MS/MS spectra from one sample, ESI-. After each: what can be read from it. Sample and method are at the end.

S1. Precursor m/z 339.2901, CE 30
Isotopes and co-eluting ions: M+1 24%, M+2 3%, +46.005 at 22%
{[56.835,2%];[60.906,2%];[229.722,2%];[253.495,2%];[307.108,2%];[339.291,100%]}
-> Ion formula probably C21H39O3-. A better scan would help confirm this. Elutes at 3.5 min.

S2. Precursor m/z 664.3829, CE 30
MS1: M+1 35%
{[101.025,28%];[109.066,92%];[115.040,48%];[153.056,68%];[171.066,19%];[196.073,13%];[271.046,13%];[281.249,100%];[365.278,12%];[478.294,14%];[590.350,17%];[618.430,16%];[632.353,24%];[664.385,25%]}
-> Tentatively the lipid PC 24:2;O3 (C32H60NO11P, [M-H]-). Elutes at 3.5 min.
Peak assignments: m/z 101.025 C4H5O3-; m/z 109.066 C7H9O-; m/z 115.040 C5H7O3-; m/z 153.056 C8H9O3-; m/z 171.066 C8H11O4-; m/z 196.073 C10H12O4-•; m/z 271.046 C11H11O8-; m/z 281.249 C18H33O2-; m/z 478.294 C23H45NO7P-; m/z 664.385 precursor

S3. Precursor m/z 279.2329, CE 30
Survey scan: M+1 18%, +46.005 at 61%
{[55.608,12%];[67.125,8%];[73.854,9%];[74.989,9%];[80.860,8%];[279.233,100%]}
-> Composition C18H31O2-; not identified further. A better scan would help confirm this. Elutes at 3.5 min.

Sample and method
Organism: Caenorhabditis elegans
MS platform: Thermo Orbitrap ID-X Tribrid
Time: day 1 adult
Genotype: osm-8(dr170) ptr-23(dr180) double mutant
Medium: NGM plates with OP50, 51 mM NaCl
Material: whole worms (day 1 adults)
Method: negative mode lipidomics, C18
Run details: sample source: C.Elegans tissue
Dataset: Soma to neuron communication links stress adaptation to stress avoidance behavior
